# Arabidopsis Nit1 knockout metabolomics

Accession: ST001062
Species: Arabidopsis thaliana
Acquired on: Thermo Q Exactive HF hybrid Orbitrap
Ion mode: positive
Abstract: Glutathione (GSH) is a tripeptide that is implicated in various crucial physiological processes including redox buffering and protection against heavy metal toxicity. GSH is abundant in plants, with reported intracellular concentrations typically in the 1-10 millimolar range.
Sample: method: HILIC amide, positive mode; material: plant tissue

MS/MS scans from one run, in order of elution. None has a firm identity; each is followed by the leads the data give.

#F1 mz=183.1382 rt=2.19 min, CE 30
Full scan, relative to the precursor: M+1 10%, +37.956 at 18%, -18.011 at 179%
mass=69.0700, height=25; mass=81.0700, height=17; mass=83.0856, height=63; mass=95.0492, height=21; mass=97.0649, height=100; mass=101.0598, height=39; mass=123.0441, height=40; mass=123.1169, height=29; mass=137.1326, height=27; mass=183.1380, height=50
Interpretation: Likely formula C11H18O2 ([M+H]+, ion C11H19O2+).
Fragment ions: 183.1380: C11H19O2+ precursor; 137.1326: C10H17+ (CH2O2 lost); 123.1169: C9H15+ (C2H4O2 lost); 101.0598: C5H9O2+ (C6H10 lost); 97.0649: C6H9O+ (C5H10O lost); 95.0492: C6H7O+ (C5H12O lost); 83.0856: C6H11+; 81.0700: C6H9+; 69.0700: C5H9+

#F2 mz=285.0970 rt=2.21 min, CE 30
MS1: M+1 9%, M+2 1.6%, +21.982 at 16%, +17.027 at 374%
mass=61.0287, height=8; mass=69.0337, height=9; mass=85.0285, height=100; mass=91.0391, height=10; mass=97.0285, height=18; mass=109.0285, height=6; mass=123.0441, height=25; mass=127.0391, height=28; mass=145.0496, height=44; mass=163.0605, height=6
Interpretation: Tentatively Benzoyl-beta-D-glucoside, O=C(OC1OC(CO)C(O)C(O)C1O)c1ccccc1 or a related isomer (C13H16O7, [M+H]+). Likely class: Organooxygen compounds.
Fragment ions: 163.0605: C6H11O5+; 145.0496: C6H9O4+; 127.0391: C6H7O3+; 123.0441: C7H7O2+; 109.0285: C6H5O2+; 97.0285: C5H5O2+; 91.0391: C3H7O3+; 85.0285: C4H5O2+; 69.0337: C4H5O+; 61.0287: C2H5O2+
Candidates for C13H16O7 [M+H]+, with the chance of each: Benzoyl-beta-D-glucoside, O=C(OC1OC(CO)C(O)C(O)C1O)c1ccccc1: 64%; other: 36%

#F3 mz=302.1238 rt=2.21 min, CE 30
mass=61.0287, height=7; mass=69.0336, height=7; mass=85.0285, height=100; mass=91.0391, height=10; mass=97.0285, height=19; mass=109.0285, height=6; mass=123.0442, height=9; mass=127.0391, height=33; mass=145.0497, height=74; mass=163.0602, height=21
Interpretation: [M+NH4]+ of C13H16O7; probably Benzoyl-beta-D-glucoside, O=C(OC1OC(CO)C(O)C(O)C1O)c1ccccc1 or a near isomer. Likely class: Organooxygen compounds. The spectrum may be mixed.
Fragment ions: 163.0602: C6H11O5+; 145.0497: C6H9O4+; 127.0391: C6H7O3+; 123.0442: C7H7O2+; 109.0285: C6H5O2+; 97.0285: C5H5O2+; 91.0391: C3H7O3+; 85.0285: C4H5O2+; 69.0336: C4H5O+; 61.0287: C2H5O2+
Candidates for C13H16O7 [M+NH4]+, with the chance of each: Benzoyl-beta-D-glucoside, O=C(OC1OC(CO)C(O)C(O)C1O)c1ccccc1: 70%; O=C(OC(CO)C1OC(O)C(O)C1O)c1ccccc1: 3%; other: 27%

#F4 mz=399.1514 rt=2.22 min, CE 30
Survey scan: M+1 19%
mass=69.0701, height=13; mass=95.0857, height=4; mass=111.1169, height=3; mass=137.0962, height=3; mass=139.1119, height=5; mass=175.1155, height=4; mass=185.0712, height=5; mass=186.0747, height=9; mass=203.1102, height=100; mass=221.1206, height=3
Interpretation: Ion formula probably C16H31O7S2+.
Fragment ions: 203.1102: C10H19O2S+; 139.1119: C9H15O+; 69.0701: C5H9+

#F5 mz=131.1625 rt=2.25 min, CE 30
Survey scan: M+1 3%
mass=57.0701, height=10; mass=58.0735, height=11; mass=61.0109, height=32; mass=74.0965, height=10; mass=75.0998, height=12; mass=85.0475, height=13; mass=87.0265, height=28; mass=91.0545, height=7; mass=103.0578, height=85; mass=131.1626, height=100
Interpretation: The ion is C8H20N+. The selected precursor is its M+1 isotope peak.

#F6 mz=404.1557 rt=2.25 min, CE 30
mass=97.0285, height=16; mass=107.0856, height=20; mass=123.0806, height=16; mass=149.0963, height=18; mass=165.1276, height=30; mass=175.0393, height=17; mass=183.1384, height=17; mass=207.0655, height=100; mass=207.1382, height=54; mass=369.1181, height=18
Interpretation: Tentatively Sinapoylhexoside, COc1cc(C=CC(=O)OC2OC(CO)C(O)C(O)C2O)cc(OC)c1O or a related isomer (C17H22O10, [M+NH4]+). The spectrum may be mixed.
Fragment ions: 369.1181: C17H21O9+ (H2O + NH3 lost); 207.1382: C13H19O2+; 207.0655: C11H11O4+; 183.1384: C11H19O2+; 175.0393: C10H7O3+; 165.1276: C11H17O+; 149.0963: C10H13O+; 123.0806: C8H11O+; 107.0856: C8H11+; 97.0285: C5H5O2+

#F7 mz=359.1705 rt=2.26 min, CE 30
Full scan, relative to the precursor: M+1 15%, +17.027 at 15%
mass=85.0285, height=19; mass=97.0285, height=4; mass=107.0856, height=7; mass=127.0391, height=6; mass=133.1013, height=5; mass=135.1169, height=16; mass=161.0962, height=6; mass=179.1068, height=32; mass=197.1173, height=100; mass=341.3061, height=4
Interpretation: Tentatively CC1(C)CC(OC2OC(CO)C(O)C(O)C2O)CC2(C)OC(=O)C=C12 or a related isomer (C17H26O8, [M+H]+). Likely class: Organooxygen compounds.
Fragment ions: 197.1173: C11H17O3+; 179.1068: C11H15O2+; 161.0962: C11H13O+; 135.1169: C10H15+; 133.1013: C10H13+; 127.0391: C6H7O3+; 107.0856: C8H11+; 85.0285: C4H5O2+
Candidates for C17H26O8 [M+H]+, with the chance of each: CC1(C)CC(OC2OC(CO)C(O)C(O)C2O)CC2(C)OC(=O)C=C12: 62%; other: 38%

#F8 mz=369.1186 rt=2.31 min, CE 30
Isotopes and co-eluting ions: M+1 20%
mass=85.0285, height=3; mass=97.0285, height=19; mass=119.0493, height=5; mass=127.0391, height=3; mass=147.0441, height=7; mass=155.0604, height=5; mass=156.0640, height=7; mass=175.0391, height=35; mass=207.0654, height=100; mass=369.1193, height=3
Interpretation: Tentatively Sinapoylhexoside, COc1cc(C=CC(=O)OC2OC(CO)C(O)C(O)C2O)cc(OC)c1O or a related isomer (C17H22O10, [M+H-H2O]+). Likely class: Cinnamic acids and derivatives.
Fragment ions: 369.1193: C17H21O9+ precursor; 207.0654: C11H11O4+; 175.0391: C10H7O3+; 147.0441: C9H7O2+; 119.0493: C8H7O+; 97.0285: C5H5O2+
Candidates for C17H22O10 [M+H-H2O]+, with the chance of each: Sinapoylhexoside, COc1cc(C=CC(=O)OC2OC(CO)C(O)C(O)C2O)cc(OC)c1O: 22%; COc1cc(C=CC(=O)OC2C(O)C(O)OC(CO)C2O)cc(OC)c1O: 7%; COc1cc(C=CC(=O)OCC(O)C(O)C(O)C(O)C=O)cc(OC)c1O: 4%; other: 67%

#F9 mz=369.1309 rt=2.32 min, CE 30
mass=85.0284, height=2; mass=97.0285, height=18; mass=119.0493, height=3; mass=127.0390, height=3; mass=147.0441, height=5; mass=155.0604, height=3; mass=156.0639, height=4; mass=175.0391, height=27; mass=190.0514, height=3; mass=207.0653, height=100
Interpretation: Likely formula C16H18N2O5S ([M+NH4]+, ion C16H22N3O5S+). The selected precursor is its M+1 isotope peak. The spectrum may be mixed.

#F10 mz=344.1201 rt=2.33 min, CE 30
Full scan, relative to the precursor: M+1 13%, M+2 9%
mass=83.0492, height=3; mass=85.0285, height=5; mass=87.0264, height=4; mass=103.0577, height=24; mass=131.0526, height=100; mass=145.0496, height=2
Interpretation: Likely formula C12H22O6S2 ([M+NH4]+, ion C12H26NO6S2+).
Fragment ions: 131.0526: C6H11OS+; 103.0577: C5H11S+; 87.0264: C4H7S+; 85.0285: C4H5O2+
Candidates for C12H22O6S2 [M+NH4]+, with the chance of each: CSCCCCC(=O)SC1OC(CO)C(O)C(O)C1O (in silico): 21%; other: 79%

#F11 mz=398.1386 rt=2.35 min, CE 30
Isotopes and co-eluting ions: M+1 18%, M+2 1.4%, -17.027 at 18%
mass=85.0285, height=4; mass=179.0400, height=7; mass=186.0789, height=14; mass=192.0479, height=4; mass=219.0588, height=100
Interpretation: Likely formula C17H20N2O6S ([M+NH4]+, ion C17H24N3O6S+).
Fragment ions: 219.0588: C11H11N2OS+; 192.0479: C10H10NOS+; 186.0789: C11H10N2O+•; 85.0285: C4H5O2+

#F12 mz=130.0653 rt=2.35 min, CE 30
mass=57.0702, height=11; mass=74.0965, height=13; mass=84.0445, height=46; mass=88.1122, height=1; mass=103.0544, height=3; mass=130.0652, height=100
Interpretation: Ion formula probably C9H8N+. The spectrum may be mixed.

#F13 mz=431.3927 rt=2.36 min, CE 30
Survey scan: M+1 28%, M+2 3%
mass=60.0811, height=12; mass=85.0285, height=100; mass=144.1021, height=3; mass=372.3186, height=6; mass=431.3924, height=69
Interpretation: Low-mass fragments fit 85.0285 C4H5O2+, 60.0811 C3H10N+. Commonly read as 85.0285 (the acylcarnitine marker), though other structures fit.

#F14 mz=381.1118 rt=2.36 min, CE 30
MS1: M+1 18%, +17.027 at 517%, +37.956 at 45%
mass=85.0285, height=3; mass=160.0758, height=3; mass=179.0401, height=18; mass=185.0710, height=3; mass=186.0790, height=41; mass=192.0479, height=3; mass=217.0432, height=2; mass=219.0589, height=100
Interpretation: Likely formula C17H20N2O6S ([M+H]+, ion C17H21N2O6S+).
Fragment ions: 219.0589: C11H11N2OS+; 186.0790: C11H10N2O+•; 179.0401: C9H9NOS+•

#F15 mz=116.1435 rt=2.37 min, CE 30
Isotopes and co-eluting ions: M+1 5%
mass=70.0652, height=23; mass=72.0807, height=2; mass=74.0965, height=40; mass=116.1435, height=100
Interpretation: Likely formula C7H17N ([M+H]+, ion C7H18N+). Likely class: Organonitrogen compounds.
Fragment ions: 116.1435: C7H18N+ precursor; 74.0965: C4H12N+ (C3H6 lost); 72.0807: C4H10N+ (C3H8 lost)
